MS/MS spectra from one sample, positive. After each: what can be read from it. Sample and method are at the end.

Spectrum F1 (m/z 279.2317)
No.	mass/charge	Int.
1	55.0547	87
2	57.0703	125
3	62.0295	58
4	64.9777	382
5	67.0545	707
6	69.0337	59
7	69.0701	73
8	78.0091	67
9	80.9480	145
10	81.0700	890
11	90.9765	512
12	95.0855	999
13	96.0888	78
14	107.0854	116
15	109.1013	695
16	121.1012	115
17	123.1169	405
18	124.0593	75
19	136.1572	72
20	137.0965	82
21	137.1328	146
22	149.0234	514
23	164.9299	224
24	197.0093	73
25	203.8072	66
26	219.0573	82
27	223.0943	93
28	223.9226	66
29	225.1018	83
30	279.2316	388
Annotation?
Fragment formulas: 95.0855 C7H11+, 81.0700 C6H9+. Tentatively the lipid FA 18:2;O (C18H32O3, [M+H-H2O]+). (p = 0.66). Eluted at 383 s.

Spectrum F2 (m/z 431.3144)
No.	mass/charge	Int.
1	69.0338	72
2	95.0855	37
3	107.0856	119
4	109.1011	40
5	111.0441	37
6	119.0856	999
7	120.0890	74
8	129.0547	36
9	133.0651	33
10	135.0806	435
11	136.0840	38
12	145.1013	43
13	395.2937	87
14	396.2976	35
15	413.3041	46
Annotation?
Ion C27H43O4+, likely [M+H]+ of C27H42O4; structure open. (p = 0.80). Eluted at 286 s.

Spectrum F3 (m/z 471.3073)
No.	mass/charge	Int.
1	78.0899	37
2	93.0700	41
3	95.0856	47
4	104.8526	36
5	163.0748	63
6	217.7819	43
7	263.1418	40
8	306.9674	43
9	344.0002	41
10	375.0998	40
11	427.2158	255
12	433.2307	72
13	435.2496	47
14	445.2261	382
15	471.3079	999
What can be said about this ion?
The ion is C27H44NaO5+. This ion alone may not settle the call. Eluted at 285 s.

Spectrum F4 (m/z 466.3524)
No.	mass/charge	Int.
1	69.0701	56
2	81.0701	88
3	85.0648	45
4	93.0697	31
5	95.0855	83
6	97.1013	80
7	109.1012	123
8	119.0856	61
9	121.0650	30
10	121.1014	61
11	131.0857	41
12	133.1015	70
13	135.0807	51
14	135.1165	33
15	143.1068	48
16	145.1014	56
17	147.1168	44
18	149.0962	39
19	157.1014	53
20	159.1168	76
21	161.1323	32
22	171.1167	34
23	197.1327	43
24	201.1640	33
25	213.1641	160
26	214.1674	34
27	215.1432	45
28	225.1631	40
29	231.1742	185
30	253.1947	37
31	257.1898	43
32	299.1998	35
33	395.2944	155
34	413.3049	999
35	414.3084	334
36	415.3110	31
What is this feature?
Main product ions: 413.3049 C27H41O3+, 231.1742 C16H23O+, 213.1641 C16H21+. Ion C27H48NO5+, likely [M+NH4]+ of C27H44O5; structure open. Class: Steroids and steroid derivatives. (p = 0.87). Eluted at 253 s.
Chance of each structure for C27H44O5 [M+NH4]+: CC(=CCCC(C)C1CCC2C3C(O)CC4CC(O)CCC4(C)C3CC(O)C12C)C(=O)O 15%; C=CCC1C(O)C2C(CC(O)C3(C)C(C(C)CCC(=O)O)CCC23)C2(C)CCC(O)CC12 7%; not listed 78%

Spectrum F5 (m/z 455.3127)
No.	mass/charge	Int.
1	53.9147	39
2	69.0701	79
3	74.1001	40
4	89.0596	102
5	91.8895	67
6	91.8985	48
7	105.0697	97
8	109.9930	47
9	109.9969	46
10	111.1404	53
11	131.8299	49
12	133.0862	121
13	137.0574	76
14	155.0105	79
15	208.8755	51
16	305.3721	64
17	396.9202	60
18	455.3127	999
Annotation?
Ion C27H44NaO4+, likely [M+Na]+ of C27H44O4; structure open. This ion alone may not settle the call. (p = 0.80). Eluted at 329 s.

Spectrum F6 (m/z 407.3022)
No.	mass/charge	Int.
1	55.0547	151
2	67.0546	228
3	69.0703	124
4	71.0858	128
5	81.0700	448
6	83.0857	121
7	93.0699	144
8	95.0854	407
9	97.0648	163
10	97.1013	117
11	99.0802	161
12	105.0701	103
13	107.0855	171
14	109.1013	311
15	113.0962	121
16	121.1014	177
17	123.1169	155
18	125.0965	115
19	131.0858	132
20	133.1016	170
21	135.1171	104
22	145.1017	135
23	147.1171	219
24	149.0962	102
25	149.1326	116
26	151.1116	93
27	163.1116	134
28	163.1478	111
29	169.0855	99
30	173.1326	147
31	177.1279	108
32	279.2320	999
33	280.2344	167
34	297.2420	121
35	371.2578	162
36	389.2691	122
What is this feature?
Ion C21H43O7+, likely [M+H]+ of C21H42O7; structure open. (p = 0.73). Eluted at 233 s.

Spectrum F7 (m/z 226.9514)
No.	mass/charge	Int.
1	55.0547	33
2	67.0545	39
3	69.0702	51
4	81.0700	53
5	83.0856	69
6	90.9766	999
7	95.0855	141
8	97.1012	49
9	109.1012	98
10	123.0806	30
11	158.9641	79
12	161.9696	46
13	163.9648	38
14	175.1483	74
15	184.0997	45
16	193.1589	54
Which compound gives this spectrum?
No confident match or formula. Eluted at 344 s.

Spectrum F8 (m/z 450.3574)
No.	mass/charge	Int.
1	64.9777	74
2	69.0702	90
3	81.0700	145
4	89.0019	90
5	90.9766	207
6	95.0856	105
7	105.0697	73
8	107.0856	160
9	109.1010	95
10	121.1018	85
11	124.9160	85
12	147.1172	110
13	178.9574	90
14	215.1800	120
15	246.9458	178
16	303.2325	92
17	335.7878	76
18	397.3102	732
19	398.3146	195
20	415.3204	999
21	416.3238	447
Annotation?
Ion formula probably C27H48NO4+. This ion alone may not settle the call. (p = 0.85). Eluted at 322 s.

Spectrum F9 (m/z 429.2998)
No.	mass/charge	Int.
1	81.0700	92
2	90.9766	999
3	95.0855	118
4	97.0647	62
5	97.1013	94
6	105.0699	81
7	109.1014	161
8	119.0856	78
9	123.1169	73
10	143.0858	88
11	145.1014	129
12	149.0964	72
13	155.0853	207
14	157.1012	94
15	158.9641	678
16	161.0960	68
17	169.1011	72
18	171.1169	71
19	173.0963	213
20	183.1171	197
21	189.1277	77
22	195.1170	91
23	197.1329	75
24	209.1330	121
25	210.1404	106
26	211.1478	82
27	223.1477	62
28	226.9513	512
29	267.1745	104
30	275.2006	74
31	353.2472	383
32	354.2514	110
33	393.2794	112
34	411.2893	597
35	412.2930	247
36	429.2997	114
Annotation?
Ion formula probably C27H41O4+. Eluted at 316 s.

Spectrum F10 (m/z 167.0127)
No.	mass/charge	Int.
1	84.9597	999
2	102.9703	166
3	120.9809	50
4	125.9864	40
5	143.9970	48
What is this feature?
Probably not a sample metabolite as such: calcium adduct ion, CaC5H7N2O2+. (p = 0.89). Eluted at 237 s.

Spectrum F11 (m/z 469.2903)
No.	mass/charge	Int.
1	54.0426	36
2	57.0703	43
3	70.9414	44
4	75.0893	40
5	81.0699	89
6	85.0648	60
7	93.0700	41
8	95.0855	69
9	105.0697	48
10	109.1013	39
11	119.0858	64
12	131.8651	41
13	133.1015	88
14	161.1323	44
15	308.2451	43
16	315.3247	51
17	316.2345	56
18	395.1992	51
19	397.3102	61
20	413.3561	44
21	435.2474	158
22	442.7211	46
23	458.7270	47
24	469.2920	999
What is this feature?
Candidate ion formulas, none certain: C24H41N2O7+ (63% of fragment height). Fragments with one fitting formula: 133.1015 C10H13+, 119.0858 C9H11+, 95.0855 C7H11+, 85.0648 C5H9O+, 81.0699 C6H9+. Eluted at 273 s.

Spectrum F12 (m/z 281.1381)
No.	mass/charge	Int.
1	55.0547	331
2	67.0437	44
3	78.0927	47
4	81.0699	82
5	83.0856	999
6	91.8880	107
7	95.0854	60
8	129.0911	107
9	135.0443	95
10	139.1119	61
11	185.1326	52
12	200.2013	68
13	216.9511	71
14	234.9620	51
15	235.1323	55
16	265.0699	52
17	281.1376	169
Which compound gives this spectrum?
Main product ions: 129.0911 C7H13O2+, 83.0856 C6H11+, 55.0547 C4H7+. [M+H]+ of C15H20O5; best candidate, uncertain: 3-(4-carboxy-4-methylpentoxy)-4-methylbenzoic acid, Cc1ccc(C(=O)O)cc1OCCCC(C)(C)C(=O)O. Class: Benzene and substituted derivatives. (p = 0.64). Eluted at 257 s.
Chance of each structure for C15H20O5 [M+H]+: 3-(4-carboxy-4-methylpentoxy)-4-methylbenzoic acid, Cc1ccc(C(=O)O)cc1OCCCC(C)(C)C(=O)O 64%; not listed 36%

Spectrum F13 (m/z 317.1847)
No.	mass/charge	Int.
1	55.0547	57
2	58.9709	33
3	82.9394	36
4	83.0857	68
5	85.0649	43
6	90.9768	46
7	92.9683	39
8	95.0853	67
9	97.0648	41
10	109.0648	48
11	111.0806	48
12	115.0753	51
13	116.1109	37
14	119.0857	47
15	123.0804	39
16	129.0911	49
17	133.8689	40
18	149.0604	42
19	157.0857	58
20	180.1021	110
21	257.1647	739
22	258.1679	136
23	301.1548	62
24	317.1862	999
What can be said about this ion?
Neutral losses: C2H4O2 to 257.1647. Fragments with one fitting formula: 129.0911 C7H13O2+, 115.0753 C6H11O2+, 95.0853 C7H11+, 83.0857 C6H11+, 55.0547 C4H7+. Eluted at 249 s.

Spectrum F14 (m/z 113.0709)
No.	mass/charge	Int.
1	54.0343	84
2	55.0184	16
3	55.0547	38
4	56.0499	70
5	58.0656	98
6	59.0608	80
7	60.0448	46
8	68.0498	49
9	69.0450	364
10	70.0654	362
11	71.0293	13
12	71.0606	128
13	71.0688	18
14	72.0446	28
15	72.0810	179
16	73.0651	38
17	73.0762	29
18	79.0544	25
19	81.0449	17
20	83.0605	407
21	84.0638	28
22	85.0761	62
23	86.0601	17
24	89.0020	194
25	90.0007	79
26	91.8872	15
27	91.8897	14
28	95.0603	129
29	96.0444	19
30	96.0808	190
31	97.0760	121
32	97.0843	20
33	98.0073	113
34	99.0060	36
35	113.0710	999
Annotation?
Peaks explained: 83.0605 C4H7N2+, 70.0654 C4H8N+, 69.0450 C3H5N2+. Ion C5H9N2O+, likely [M+H]+ of C5H8N2O; structure open. (p = 0.89). Eluted at 495 s.

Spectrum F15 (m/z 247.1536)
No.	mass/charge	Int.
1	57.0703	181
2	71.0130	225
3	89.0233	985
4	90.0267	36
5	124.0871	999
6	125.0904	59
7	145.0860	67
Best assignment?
The ion is C12H23O5+. Class: Hydroxy acids and derivatives. (p = 0.99). Eluted at 269 s.

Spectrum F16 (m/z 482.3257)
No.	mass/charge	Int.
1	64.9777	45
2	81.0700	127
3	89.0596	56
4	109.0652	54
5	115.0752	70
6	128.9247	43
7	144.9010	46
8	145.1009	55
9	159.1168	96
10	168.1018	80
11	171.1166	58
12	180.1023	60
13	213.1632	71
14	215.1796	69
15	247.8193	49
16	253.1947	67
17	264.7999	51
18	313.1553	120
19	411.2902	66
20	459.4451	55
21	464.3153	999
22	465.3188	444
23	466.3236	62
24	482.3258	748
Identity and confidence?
Neutral losses: H2O to 464.3153. Fragments with one fitting formula: 171.1166 C13H15+, 159.1168 C12H15+, 145.1009 C11H13+, 89.0596 C4H9O2+, 81.0700 C6H9+. Eluted at 227 s.

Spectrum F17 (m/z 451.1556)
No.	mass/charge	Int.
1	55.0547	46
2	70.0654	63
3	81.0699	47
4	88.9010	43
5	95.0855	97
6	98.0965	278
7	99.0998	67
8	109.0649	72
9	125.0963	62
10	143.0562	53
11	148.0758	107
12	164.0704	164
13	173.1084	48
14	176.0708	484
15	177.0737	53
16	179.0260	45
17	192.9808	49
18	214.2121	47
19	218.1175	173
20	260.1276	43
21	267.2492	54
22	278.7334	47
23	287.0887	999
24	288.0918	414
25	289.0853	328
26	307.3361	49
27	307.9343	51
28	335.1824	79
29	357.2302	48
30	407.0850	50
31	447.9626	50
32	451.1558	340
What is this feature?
Fragments with one fitting formula: 125.0963 C8H13O+, 109.0649 C7H9O+, 98.0965 C6H12N+, 95.0855 C7H11+, 70.0654 C4H8N+. Eluted at 228 s.

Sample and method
Species: Homo sapiens
Instrument: Q Exactive
Run details: material: stool; method: positive mode, Q Exactive; clinical group: schizophrenia
Study: Schizophrenia and aging study
Keywords: Metabolomics, Stool, LC/MS
